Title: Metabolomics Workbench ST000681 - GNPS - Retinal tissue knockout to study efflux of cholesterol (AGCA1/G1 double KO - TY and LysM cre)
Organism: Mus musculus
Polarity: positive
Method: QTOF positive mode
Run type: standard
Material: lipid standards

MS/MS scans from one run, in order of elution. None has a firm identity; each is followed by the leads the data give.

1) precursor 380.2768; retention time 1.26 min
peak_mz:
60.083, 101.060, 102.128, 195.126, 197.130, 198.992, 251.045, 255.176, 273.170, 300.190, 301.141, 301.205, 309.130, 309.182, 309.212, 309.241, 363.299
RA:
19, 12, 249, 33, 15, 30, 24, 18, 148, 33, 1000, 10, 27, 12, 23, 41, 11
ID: Best ion formula, uncertain: C22H38NO4+. A better scan would help confirm this. Much of the strong signal is not assigned to this ion.

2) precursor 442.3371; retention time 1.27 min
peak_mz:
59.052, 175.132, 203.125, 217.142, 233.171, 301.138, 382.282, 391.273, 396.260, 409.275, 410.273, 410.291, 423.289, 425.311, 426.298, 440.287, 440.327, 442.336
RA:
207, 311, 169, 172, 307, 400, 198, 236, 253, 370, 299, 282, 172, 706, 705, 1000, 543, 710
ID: Neutral losses: NH3 to 425.311.

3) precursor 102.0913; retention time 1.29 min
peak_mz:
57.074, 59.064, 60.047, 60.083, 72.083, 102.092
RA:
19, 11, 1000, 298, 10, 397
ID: Best ion formula, uncertain: C5H12NO+. Much of the strong signal is not assigned to this ion.

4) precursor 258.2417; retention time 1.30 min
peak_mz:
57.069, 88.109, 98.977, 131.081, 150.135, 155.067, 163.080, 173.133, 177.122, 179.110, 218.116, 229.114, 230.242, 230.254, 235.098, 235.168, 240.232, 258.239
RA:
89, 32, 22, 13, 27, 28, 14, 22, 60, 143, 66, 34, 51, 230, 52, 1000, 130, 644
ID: Neutral losses: H2O to 240.232. By mass alone: 57.069 C4H9+.

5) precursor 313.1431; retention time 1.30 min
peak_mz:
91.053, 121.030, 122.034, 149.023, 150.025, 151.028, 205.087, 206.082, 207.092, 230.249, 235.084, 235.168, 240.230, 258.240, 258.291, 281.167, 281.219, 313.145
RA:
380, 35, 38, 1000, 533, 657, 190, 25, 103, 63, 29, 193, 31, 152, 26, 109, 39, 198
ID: [M+H]+ of C19H20O4; probably Benzyl butyl phthalate, CCCCOC(=O)c1ccccc1C(=O)OCc1ccccc1 or a near isomer.

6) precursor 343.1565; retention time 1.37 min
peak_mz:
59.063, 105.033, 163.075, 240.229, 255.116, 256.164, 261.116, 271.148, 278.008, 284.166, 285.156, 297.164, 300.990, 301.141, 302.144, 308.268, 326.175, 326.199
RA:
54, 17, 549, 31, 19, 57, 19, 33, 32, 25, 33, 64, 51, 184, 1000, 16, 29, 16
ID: Best ion formula, uncertain: C20H23O5+.

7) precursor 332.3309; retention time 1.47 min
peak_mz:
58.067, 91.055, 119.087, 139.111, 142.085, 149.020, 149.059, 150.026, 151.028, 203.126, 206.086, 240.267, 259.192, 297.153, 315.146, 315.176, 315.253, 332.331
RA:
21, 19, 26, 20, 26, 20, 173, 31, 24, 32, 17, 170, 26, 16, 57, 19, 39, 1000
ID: Best ion formula, uncertain: C23H42N+.

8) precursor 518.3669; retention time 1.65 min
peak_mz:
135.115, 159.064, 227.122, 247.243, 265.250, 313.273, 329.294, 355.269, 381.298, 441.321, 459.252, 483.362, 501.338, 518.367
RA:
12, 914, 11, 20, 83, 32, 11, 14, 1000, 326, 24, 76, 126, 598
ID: [M+NH4]+ of C27H48O8; a weak lead is 2,3-diacetyloxypropyl 12-acetyloxyoctadecanoate, CCCCCCC(CCCCCCCCCCC(=O)OCC(COC(C)=O)OC(C)=O)OC(C)=O or something close to it.
Structure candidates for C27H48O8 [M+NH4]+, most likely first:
2,3-diacetyloxypropyl 12-acetyloxyoctadecanoate, CCCCCCC(CCCCCCCCCCC(=O)OCC(COC(C)=O)OC(C)=O)OC(C)=O, p=30%
1,3-diacetyloxypropan-2-yl 12-acetyloxyoctadecanoate, CCCCCCC(CCCCCCCCCCC(=O)OC(COC(C)=O)COC(C)=O)OC(C)=O, p=7%
2,3-diacetyloxypropyl 10-acetyloxyoctadecanoate, CCCCCCCCC(CCCCCCCCC(=O)OCC(COC(C)=O)OC(C)=O)OC(C)=O, p=4%
none of these, p=59%
Peak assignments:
518.367 precursor
501.338 C27H49O8+ loss of NH3
441.321 C25H45O6+ loss of C2H7NO2
381.298 C23H41O4+
159.064 C7H11O4+

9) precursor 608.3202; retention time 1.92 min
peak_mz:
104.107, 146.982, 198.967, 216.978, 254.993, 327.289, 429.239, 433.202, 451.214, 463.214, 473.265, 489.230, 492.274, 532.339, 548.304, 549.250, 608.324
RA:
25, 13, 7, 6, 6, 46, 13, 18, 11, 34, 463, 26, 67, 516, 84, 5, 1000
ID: Tentative formulas, best first: C35H46NO8+ (92% of fragment height).

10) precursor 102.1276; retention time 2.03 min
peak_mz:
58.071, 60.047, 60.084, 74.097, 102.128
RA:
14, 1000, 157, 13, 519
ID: Best ion formula, uncertain: C6H16N+. Much of the strong signal is not assigned to this ion.

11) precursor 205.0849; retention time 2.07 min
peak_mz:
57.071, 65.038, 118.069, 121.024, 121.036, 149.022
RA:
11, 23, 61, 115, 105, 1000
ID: [M+H-H2O]+ of C12H14O4; a weak lead is Monobutyl phthalate, CCCCOC(=O)c1ccccc1C(=O)O or something close to it. Likely class: Benzene and substituted derivatives.
Structure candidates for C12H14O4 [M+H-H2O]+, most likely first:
Monobutyl phthalate, CCCCOC(=O)c1ccccc1C(=O)O, p=14%
Diethyl phthalate, CCOC(=O)c1ccccc1C(=O)OCC, p=3%
none of these, p=83%
Peak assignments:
149.022 C8H5O3+ loss of C4H8

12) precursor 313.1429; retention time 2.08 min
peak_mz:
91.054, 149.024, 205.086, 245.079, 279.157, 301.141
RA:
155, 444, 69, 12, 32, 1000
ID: Composition C19H21O4+; not identified further.

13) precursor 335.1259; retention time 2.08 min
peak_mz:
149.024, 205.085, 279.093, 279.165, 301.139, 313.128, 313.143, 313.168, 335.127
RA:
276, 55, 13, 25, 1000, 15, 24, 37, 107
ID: Composition C19H20NaO4+; not identified further. This ion alone may not settle the call. Much of the strong signal is not assigned to this ion.

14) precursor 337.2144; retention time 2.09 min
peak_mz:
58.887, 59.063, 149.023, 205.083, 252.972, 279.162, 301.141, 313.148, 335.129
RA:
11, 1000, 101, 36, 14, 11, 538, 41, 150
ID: Reads as metal adduct ion.

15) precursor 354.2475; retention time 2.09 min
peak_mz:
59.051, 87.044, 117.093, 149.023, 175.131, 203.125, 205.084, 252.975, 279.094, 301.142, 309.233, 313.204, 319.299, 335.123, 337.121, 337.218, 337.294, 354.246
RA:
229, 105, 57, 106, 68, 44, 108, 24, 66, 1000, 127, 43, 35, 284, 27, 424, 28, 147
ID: Best ion formula, uncertain: C16H36NO7+. A better scan would help confirm this. Much of the strong signal is not assigned to this ion.
